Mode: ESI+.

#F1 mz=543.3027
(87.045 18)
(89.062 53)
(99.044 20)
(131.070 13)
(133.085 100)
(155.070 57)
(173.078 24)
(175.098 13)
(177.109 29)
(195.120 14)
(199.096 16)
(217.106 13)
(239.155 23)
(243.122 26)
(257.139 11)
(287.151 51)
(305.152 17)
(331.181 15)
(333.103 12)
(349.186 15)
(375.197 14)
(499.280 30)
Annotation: Ion C24H47O13+, likely [M+H]+ of C24H46O13; structure open. This scan alone may not settle the call. Retention time: 766 s.

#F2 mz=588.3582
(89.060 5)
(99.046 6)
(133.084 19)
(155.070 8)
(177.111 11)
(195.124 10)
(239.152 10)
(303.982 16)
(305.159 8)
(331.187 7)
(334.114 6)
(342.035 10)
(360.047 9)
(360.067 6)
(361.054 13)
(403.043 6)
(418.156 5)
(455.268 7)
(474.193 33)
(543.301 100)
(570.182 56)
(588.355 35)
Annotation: Best ion formula, uncertain: C26H54NO13+. This spectrum alone may not be enough to confirm it. Retention time: 767 s.

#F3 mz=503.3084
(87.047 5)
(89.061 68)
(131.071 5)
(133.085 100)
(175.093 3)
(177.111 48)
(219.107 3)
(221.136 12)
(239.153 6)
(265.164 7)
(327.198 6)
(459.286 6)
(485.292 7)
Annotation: Composition C22H47O12+; not identified further. Class: Organooxygen compounds. This scan alone may not settle the call. Retention time: 768 s.

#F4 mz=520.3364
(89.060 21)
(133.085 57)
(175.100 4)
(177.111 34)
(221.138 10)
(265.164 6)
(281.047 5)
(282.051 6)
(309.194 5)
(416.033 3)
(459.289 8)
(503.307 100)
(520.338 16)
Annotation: [M+NH4]+ of C22H46O12, probably undecaethylene glycol, OCCOCCOCCOCCOCCOCCOCCOCCOCCOCCOCCO. Class: Organooxygen compounds. Retention time: 769 s.
Candidates for C22H46O12 [M+NH4]+, with the chance of each: undecaethylene glycol, OCCOCCOCCOCCOCCOCCOCCOCCOCCOCCOCCO: 0.83; something else: 0.17

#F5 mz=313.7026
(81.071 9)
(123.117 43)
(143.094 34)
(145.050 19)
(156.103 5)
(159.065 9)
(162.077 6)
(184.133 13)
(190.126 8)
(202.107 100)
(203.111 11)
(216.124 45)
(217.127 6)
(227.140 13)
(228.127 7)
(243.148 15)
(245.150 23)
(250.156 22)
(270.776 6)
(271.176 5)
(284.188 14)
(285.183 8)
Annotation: Low-mass fragments fit 81.071 C6H9+. Retention time: 773 s.

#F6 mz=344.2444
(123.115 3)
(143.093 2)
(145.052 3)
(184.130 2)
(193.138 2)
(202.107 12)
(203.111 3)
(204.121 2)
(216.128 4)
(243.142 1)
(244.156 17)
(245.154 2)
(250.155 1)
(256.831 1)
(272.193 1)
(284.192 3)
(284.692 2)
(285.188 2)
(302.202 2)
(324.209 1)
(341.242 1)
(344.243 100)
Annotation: Best ion formula, uncertain: C18H34NO5+. This spectrum alone may not be enough to confirm it. Retention time: 773 s.
Candidates for C18H33NO5 [M+H]+, with the chance of each: CC(C)OC(=O)CCC(=O)OCCN1C(C)(C)CC(O)CC1(C)C (in silico): 0.05; COC(C)C(=O)CCC(=O)OCCN1C(C)(C)CC(O)CC1(C)C: 0.04; CCCOC(=O)CCC(=O)OCCN1C(C)(C)CC(O)CC1(C)C (in silico): 0.03; something else: 0.88

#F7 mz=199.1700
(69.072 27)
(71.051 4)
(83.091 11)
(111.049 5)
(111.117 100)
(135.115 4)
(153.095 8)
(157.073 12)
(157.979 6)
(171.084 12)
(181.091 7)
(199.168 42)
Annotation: Ion C12H23O2+, likely [M+H]+ of C12H22O2; structure open. This scan alone may not settle the call. Retention time: 774 s.

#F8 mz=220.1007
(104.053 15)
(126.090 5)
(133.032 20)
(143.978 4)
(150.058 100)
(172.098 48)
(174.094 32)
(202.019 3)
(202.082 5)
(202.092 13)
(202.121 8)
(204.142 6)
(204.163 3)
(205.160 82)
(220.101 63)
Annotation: Fragments: 174.094 C8H16NOS+, 172.098 C8H14NO3+, 150.058 C5H12NO2S+. Tentatively Met-C4:0, CCCC(=O)NC(CCSC)C(=O)O or a related isomer (C9H17NO3S, [M+H]+). Retention time: 774 s.
Candidates for C9H17NO3S [M+H]+, with the chance of each: Met-C4:0, CCCC(=O)NC(CCSC)C(=O)O: 0.31; something else: 0.69

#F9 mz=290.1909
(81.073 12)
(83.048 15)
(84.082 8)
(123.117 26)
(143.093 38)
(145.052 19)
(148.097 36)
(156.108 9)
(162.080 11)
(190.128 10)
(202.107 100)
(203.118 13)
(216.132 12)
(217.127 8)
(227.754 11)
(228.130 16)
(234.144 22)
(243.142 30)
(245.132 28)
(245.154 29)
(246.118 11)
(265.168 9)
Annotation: Neutral losses: C2H7N to 245.132. Retention time: 775 s.

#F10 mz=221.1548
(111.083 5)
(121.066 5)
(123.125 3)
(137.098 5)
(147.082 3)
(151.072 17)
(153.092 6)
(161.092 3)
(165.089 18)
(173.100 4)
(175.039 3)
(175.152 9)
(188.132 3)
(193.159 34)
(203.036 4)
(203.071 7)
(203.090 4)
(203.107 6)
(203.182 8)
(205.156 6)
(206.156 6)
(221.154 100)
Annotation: Composition C14H21O2+; not identified further. This scan alone may not settle the call. Retention time: 777 s.

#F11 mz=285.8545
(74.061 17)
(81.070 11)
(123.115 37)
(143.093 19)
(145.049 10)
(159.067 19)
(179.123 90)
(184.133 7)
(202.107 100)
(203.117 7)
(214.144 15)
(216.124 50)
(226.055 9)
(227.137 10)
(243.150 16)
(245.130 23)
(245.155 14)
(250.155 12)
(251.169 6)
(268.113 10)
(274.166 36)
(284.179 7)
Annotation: Low-mass fragments fit 81.070 C6H9+, 74.061 C3H8NO+. Retention time: 777 s.

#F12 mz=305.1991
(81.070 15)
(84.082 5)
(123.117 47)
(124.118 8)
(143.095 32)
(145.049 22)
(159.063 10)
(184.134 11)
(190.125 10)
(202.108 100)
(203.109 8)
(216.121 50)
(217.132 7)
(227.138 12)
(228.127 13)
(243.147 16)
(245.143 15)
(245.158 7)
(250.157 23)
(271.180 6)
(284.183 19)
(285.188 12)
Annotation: Low-mass fragments fit 84.082 C5H10N+, 81.070 C6H9+. Retention time: 777 s.

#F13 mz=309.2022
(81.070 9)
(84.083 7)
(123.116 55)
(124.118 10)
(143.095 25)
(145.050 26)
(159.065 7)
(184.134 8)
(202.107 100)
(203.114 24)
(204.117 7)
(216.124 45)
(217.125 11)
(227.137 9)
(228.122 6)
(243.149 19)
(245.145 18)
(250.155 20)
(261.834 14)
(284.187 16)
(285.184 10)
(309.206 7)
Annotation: Low-mass fragments fit 81.070 C6H9+. Retention time: 777 s.

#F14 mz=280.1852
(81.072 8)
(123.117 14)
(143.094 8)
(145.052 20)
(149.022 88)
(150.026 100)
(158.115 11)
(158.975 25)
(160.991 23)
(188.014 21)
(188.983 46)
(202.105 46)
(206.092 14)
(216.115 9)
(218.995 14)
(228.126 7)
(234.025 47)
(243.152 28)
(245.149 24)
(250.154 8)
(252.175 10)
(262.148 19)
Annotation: Neutral losses: H2O + NH3 to 245.149. Low-mass fragments fit 123.117 C9H15+. Retention time: 778 s.

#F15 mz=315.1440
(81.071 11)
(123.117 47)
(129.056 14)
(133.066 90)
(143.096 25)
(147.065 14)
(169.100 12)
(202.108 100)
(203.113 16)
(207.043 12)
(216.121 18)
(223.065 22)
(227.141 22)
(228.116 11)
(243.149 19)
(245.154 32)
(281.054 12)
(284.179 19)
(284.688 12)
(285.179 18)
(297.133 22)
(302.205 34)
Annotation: Tentative formulas, best first: C16H19N4O3+ (73% of fragment height). Neutral losses: H2O to 297.133. Low-mass fragments fit 123.117 C9H15+, 81.071 C6H9+. Retention time: 780 s.

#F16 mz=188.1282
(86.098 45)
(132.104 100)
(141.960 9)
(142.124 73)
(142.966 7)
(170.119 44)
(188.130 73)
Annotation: Composition C9H18NO3+; not identified further. This scan alone may not settle the call. Retention time: 781 s.

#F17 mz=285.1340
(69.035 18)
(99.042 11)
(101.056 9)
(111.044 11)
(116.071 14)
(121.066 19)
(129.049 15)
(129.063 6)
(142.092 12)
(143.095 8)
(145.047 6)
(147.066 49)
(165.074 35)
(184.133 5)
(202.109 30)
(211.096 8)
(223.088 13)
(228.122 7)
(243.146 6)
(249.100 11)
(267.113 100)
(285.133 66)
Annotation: Best ion formula, uncertain: C14H21O6+. This scan alone may not settle the call. Some main peaks are unassigned, so the spectrum may be mixed. Retention time: 781 s.

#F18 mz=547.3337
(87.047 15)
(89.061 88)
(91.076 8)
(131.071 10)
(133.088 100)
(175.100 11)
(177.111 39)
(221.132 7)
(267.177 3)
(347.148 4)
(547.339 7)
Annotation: Composition C24H51O13+; not identified further. This ion alone may not settle the call. Retention time: 782 s.

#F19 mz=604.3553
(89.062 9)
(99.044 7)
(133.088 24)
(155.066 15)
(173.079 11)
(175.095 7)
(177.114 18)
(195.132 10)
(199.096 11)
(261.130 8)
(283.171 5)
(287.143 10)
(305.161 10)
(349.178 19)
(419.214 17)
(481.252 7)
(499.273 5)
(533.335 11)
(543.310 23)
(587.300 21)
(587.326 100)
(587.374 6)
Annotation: Composition C26H54NO14+; not identified further. This scan alone may not settle the call. Retention time: 782 s.

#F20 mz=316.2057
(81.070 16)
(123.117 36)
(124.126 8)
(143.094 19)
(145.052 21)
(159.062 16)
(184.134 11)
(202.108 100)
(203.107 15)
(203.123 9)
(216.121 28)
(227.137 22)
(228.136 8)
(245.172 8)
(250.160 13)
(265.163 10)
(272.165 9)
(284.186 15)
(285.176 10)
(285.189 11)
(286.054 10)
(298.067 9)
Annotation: Low-mass fragments fit 123.117 C9H15+, 81.070 C6H9+. Retention time: 783 s.

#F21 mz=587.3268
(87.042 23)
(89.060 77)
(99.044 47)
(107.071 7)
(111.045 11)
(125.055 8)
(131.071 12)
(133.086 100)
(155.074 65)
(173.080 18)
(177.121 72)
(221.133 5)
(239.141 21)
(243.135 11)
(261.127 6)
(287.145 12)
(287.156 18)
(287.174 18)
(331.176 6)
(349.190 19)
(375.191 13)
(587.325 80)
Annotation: Best ion formula, uncertain: C26H51O14+. This scan alone may not settle the call. Retention time: 783 s.

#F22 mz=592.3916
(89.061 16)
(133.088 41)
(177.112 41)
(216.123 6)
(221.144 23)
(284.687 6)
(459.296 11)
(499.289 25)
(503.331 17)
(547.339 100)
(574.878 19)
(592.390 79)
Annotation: Best ion formula, uncertain: C26H58NO13+. This scan alone may not settle the call. Retention time: 783 s.

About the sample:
Species: Aspergillus sydowii
Mass spectrometer: TripleTOF 5600
This injection: method: TripleTOF 5600+ positive, Phenyl-Hexyl nanoLC; time: 4 days; strain: EXF-12860; material: culture supernatant; treatment: 1 M NaCl (optimal)
Study: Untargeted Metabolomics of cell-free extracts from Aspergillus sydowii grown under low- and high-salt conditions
Tags: untargeted metabolomics, exometabolome, aspergillus
MassIVE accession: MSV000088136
